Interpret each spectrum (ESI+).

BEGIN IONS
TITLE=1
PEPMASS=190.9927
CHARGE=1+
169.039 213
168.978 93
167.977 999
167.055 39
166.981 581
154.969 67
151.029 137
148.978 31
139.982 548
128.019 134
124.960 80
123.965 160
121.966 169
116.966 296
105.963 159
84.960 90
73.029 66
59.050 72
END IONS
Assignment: Likely inorganic or metal-containing ion. RT 484 s.

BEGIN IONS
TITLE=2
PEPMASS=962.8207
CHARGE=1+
542.518 31
474.401 111
473.399 341 C31H53O3+
208.105 46
207.102 999 C12H15O3+
165.091 74 C10H13O2+
159.141 35
115.946 30
54.946 26
END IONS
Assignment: [2M+NH4]+ of C31H52O3; probably alpha-TOCHOPHERYL ACETATE, CC(=O)Oc1c(C)c(C)c2c(c1C)CCC(C)(CCCC(C)CCCC(C)CCCC(C)C)O2 or a near isomer. Class: Prenol lipids. Another ion of the same compound would help confirm this. RT 424 s.

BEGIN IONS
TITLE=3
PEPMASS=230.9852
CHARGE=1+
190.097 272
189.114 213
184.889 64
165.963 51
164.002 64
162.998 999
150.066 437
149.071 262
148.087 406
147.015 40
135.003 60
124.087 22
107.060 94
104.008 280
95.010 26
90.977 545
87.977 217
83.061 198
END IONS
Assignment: Not annotated. RT 454 s.

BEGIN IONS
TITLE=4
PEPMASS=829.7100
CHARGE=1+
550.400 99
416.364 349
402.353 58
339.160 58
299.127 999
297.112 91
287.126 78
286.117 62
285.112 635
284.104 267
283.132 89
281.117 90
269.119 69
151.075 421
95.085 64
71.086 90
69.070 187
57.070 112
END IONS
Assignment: Low-mass fragments fit 95.085 C7H11+, 71.086 C5H11+, 69.070 C5H9+, 57.070 C4H9+. RT 396 s.

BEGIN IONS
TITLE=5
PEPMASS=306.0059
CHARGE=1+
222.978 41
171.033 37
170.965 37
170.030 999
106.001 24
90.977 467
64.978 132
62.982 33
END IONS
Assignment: No confident match or formula. RT 422 s.

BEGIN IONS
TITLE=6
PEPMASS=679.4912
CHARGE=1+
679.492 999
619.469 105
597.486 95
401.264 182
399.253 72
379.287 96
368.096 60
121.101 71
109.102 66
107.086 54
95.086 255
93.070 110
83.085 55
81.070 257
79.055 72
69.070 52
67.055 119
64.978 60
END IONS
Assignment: Mass differences fit C2H4O2 to 619.469. Low-mass fragments fit 121.101 C9H13+, 109.102 C8H13+, 107.086 C8H11+, 95.086 C7H11+, 93.070 C7H9+, 83.085 C6H11+, 81.070 C6H9+, 79.055 C6H7+, 69.070 C5H9+, 67.055 C5H7+. Tentative formulas, best first: C35H71N2O8S+ (96% of fragment height). RT 429 s.

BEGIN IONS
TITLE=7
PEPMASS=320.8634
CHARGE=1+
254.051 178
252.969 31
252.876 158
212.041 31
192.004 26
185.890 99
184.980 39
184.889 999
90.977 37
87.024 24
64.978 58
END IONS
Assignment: Likely inorganic or metal-containing ion. RT 455 s.

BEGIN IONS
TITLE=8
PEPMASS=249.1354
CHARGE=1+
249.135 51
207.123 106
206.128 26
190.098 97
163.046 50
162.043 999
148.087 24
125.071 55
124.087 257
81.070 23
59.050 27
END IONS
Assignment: Tentative formulas, best first: C12H17N4O2+ (78% of fragment height). RT 409 s.

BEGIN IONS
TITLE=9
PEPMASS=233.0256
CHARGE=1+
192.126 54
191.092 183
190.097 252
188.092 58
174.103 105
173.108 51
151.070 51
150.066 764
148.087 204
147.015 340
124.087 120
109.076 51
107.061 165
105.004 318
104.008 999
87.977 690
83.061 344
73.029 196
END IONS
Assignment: Low-mass fragments fit 73.029 C3H5O2+. RT 459 s.

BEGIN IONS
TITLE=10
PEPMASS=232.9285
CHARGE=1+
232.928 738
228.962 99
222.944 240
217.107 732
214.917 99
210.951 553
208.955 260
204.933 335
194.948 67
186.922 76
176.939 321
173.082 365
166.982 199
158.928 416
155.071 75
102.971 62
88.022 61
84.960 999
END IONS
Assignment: Likely inorganic or metal-containing ion. RT 540 s.

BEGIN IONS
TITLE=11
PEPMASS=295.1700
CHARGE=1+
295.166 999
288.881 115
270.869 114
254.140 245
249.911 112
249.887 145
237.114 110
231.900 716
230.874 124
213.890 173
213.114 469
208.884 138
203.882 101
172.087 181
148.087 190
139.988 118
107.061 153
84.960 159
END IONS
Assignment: Low-mass fragments fit 107.061 C6H7N2+. RT 464 s.

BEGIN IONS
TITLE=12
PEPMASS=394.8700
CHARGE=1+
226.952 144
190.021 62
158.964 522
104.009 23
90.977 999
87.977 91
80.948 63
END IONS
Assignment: Likely inorganic or metal-containing ion. RT 460 s.

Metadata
Mass spectrometer: Q Exactive
Run type: medium control
Material: food
Treatment: prebiotic diet (GOS and PDX)
Data set: ONR RatStudy
